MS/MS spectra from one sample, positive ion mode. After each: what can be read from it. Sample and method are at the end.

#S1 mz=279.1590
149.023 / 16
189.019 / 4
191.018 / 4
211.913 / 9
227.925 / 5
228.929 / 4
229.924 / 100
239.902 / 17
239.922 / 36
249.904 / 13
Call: Best ion formula, uncertain: C16H23O4+. Much of the strong signal is not assigned to this ion. Retention time: 115 s.

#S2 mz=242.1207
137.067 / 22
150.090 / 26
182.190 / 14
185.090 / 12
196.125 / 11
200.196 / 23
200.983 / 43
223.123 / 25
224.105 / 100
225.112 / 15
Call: Best ion formula, uncertain: C12H20NO2S+. This scan alone may not settle the call. Much of the strong signal is not assigned to this ion. Retention time: 117 s.

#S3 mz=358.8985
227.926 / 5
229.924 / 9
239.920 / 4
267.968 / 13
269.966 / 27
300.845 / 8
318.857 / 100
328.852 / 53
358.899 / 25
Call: Likely inorganic or metal-containing ion. Confidence 0.80. Retention time: 117 s.

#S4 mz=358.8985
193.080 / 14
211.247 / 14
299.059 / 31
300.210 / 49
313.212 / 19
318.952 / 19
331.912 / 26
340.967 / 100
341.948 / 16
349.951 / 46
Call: Likely inorganic or metal-containing ion. This scan alone may not settle the call. Confidence 0.78. Retention time: 119 s.

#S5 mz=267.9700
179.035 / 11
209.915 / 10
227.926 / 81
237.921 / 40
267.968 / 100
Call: Likely inorganic or metal-containing ion. Confidence 0.80. Retention time: 119 s.

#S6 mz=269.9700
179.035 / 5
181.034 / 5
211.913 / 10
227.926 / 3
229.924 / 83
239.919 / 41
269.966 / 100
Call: Likely inorganic or metal-containing ion. Confidence 0.80. Retention time: 120 s.

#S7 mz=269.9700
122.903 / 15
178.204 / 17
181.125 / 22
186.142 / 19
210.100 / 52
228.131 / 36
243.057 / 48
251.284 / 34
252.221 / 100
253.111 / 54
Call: Likely inorganic or metal-containing ion. This scan alone may not settle the call. Confidence 0.78. Retention time: 121 s.

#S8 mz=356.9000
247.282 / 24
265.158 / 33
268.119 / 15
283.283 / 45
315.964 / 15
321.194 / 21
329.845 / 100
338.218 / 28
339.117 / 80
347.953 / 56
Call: Likely inorganic or metal-containing ion. This scan alone may not settle the call. Confidence 0.78. Retention time: 122 s.

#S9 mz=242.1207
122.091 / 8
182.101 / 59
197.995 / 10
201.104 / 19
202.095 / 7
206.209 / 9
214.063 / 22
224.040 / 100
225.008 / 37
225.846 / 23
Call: Best ion formula, uncertain: C12H20NO2S+. This scan alone may not settle the call. Much of the strong signal is not assigned to this ion. Retention time: 126 s.

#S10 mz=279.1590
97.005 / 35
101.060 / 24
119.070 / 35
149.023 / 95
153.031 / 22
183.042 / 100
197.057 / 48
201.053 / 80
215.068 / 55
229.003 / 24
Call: Best ion formula, uncertain: C16H23O4+. This scan alone may not settle the call. Much of the strong signal is not assigned to this ion. Retention time: 133 s.

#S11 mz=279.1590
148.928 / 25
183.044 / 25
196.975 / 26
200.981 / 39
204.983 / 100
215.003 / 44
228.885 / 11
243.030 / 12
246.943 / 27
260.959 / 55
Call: Best ion formula, uncertain: C16H23O4+. This scan alone may not settle the call. Much of the strong signal is not assigned to this ion. Retention time: 133 s.

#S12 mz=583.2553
297.065 / 100
299.079 / 10 C16H13NO5+•
539.205 / 4
565.170 / 12
566.171 / 10
Call: Best ion formula, uncertain: C33H35N4O6+. This scan alone may not settle the call. Confidence 0.66. Retention time: 137 s.

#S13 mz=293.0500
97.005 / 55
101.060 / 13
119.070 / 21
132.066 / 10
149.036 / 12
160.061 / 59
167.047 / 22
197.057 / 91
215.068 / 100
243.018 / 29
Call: Low-mass fragments fit 119.070 C5H11O3+, 101.060 C5H9O2+. Retention time: 140 s.

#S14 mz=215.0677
97.005 / 100 CH6O3P+ (C5H10O3 lost)
101.059 / 19 C5H9O2+ (CH7O4P lost)
106.065 / 3
119.070 / 31 C5H11O3+ (CH5O3P lost)
137.081 / 6
165.031 / 7 C5H10O4P+ (CH6O2 lost)
Call: Best ion formula, uncertain: C6H16O6P+. Confidence 0.68. Retention time: 146 s.

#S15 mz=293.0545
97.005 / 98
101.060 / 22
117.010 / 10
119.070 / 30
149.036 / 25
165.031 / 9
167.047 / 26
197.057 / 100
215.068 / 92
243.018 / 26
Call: Likely inorganic or metal-containing ion. This scan alone may not settle the call. Confidence 0.78. Retention time: 147 s.

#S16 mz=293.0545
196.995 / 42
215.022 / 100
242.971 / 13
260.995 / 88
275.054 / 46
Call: Likely inorganic or metal-containing ion. This scan alone may not settle the call. Confidence 0.78. Retention time: 147 s.

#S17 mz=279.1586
97.005 / 4
149.023 / 100 C8H5O3+ (C8H18O lost)
183.042 / 13
197.058 / 4
201.052 / 9
215.068 / 7
Call: C16H23O4+; most likely C16H22O4 as [M+H]+. No structure assigned. Confidence 0.89. Retention time: 148 s.
Structure candidates for C16H22O4 [M+H]+, most likely first: Dibutyl phthalate, CCCCOC(=O)c1ccccc1C(=O)OCCCC (23%); Diisobutyl phthalate, CC(C)COC(=O)c1ccccc1C(=O)OCC(C)C (7%); Octyl hydrogen phthalate, CCCCCCCCOC(=O)c1ccccc1C(=O)O (5%); other (65%)

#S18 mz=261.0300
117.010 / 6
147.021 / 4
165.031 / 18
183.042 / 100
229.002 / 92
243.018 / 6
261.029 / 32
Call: Likely metal adduct ion. Confidence 0.72. Retention time: 153 s.

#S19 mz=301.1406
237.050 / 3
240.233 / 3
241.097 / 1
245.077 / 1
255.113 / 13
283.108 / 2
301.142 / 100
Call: Ion formula C16H22NaO4+; adduct and structure open. This ion alone may not settle the call. Retention time: 155 s.

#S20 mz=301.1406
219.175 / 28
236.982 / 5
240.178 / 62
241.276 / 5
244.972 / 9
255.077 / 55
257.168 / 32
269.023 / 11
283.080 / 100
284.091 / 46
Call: Best ion formula, uncertain: C16H22NaO4+. Much of the strong signal is not assigned to this ion. Retention time: 156 s.

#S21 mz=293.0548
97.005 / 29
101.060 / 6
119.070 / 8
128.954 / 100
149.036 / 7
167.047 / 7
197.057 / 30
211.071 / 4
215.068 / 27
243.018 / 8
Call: Likely inorganic or metal-containing ion. This scan alone may not settle the call. Confidence 0.78. Retention time: 156 s.

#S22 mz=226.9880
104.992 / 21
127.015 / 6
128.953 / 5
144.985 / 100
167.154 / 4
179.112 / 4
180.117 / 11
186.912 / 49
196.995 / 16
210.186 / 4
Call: Likely salt cluster ion: C4H7O5Na4+. This scan alone may not settle the call. Confidence 0.95. Retention time: 162 s.

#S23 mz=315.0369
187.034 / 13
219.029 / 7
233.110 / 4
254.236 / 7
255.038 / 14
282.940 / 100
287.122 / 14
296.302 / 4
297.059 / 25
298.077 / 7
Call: Likely inorganic or metal-containing ion. This scan alone may not settle the call. Confidence 0.78. Retention time: 164 s.

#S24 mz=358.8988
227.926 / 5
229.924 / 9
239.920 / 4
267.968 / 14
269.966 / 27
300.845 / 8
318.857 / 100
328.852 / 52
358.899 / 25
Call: Likely inorganic or metal-containing ion. Confidence 0.80. Retention time: 170 s.

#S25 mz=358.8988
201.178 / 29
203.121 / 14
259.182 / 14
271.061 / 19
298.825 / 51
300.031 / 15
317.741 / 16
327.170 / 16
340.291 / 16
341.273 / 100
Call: Likely inorganic or metal-containing ion. This scan alone may not settle the call. Confidence 0.78. Retention time: 172 s.

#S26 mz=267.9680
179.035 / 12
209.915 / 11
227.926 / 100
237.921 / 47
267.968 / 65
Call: Likely inorganic or metal-containing ion. Confidence 0.80. Retention time: 172 s.

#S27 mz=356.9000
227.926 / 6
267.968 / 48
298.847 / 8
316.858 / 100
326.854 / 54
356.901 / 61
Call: Likely inorganic or metal-containing ion. Confidence 0.80. Retention time: 173 s.

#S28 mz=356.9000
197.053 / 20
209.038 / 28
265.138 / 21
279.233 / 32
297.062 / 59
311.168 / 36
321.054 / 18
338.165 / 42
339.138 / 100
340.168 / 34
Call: Likely inorganic or metal-containing ion. This scan alone may not settle the call. Confidence 0.78. Retention time: 174 s.

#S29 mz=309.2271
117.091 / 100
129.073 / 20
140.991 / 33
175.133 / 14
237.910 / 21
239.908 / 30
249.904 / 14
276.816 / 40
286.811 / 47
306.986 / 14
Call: Tentatively PPG (5), CC(O)COC(C)COC(C)COC(C)COC(C)CO or a related isomer (C15H32O6, [M+H]+). Retention time: 176 s.

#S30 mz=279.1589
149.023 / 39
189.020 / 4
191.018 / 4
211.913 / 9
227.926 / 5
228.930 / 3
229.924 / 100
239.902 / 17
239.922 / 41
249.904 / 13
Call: Best ion formula, uncertain: C16H23O4+. Much of the strong signal is not assigned to this ion. Retention time: 179 s.

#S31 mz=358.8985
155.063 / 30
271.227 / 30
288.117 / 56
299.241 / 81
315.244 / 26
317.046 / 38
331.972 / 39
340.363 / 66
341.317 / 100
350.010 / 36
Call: Likely inorganic or metal-containing ion. This scan alone may not settle the call. Confidence 0.78. Retention time: 181 s.

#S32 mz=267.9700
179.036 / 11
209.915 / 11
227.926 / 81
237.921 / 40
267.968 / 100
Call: Likely inorganic or metal-containing ion. Confidence 0.80. Retention time: 181 s.

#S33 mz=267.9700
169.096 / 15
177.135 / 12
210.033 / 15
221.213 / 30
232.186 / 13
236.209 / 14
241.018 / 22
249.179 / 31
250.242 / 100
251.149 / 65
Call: Likely inorganic or metal-containing ion. This scan alone may not settle the call. Confidence 0.78. Retention time: 182 s.

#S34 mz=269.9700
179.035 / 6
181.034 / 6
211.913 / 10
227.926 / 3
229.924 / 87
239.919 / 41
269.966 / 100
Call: Likely inorganic or metal-containing ion. Confidence 0.80. Retention time: 185 s.

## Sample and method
Species: Homo sapiens
Mass spectrometer: LTQ Velos ETD
Study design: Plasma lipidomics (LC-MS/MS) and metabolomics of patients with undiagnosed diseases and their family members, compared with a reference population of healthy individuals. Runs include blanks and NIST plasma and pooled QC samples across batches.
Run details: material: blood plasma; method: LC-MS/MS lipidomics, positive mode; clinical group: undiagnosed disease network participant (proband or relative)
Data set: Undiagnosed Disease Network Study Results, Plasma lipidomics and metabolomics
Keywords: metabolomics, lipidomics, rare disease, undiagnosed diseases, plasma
